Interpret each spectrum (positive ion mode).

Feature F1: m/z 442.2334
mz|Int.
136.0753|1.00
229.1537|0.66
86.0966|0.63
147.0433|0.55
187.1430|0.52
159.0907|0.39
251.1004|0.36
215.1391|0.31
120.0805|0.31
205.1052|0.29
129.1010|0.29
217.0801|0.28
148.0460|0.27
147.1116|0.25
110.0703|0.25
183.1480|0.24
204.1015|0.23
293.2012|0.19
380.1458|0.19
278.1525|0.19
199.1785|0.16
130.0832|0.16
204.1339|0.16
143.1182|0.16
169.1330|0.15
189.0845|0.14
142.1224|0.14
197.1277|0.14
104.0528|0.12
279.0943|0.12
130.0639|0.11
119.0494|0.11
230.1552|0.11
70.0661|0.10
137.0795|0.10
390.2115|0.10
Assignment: Best ion formula, uncertain: C24H32N3O5+. Elutes at 3.3 min.
Annotated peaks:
- 390.2115: C21H30N2O5+•
- 293.2012: C20H25N2+
- 278.1525: C19H20NO+
- 251.1004: C12H15N2O4+
- 229.1537: C11H21N2O3+
- 217.0801: C8H13N2O5+
- 205.1052: C9H17O5+
- 204.1339: C8H18N3O3+
- 204.1015: C12H14NO2+
- 199.1785: C11H23N2O+
- 197.1277: C10H17N2O2+
- 187.1430: C9H19N2O2+
- 183.1480: C10H19N2O+
- 169.1330: C9H17N2O+
- 159.0907: C10H11N2+
- 147.0433: C9H7O2+
- 142.1224: C8H16NO+
- 136.0753: C8H10NO+
- 130.0639: C9H8N+
- 119.0494: C8H7O+
- 110.0703: C5H8N3+
- 86.0966: C5H12N+

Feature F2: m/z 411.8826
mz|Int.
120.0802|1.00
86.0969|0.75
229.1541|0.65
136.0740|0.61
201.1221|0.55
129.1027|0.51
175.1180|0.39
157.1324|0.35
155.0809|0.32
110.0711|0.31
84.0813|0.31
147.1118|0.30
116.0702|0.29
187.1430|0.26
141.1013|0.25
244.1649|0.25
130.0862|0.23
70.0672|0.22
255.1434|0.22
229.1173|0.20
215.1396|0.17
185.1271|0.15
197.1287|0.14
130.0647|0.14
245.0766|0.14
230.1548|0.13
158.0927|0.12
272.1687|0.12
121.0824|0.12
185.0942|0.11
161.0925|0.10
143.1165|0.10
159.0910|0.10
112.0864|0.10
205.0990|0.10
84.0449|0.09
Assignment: Fragments with one fitting formula: 159.0910 C10H11N2+, 155.0809 C7H11N2O2+, 130.0862 C6H12NO2+, 130.0647 C9H8N+, 116.0702 C5H10NO2+, 112.0864 C5H10N3+. No formula scored well. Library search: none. Elutes at 3.3 min.

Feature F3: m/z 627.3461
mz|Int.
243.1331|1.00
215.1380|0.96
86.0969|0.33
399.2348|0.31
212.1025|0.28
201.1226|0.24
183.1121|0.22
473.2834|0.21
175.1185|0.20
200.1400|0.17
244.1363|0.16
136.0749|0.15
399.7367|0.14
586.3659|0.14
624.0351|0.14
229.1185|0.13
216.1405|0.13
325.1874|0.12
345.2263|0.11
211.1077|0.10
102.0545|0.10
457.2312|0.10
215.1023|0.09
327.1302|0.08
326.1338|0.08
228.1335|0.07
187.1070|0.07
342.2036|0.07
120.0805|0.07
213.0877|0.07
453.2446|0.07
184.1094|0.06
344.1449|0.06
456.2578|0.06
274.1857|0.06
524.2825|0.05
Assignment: Fragments with one fitting formula: 136.0749 C8H10NO+, 102.0545 C4H8NO2+. Commonly read as 136.0749 (tyrosine immonium), though other structures fit. No formula scored well. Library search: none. Elutes at 3.3 min.

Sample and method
Sample origin: Mus musculus
Acquired on: impact
Study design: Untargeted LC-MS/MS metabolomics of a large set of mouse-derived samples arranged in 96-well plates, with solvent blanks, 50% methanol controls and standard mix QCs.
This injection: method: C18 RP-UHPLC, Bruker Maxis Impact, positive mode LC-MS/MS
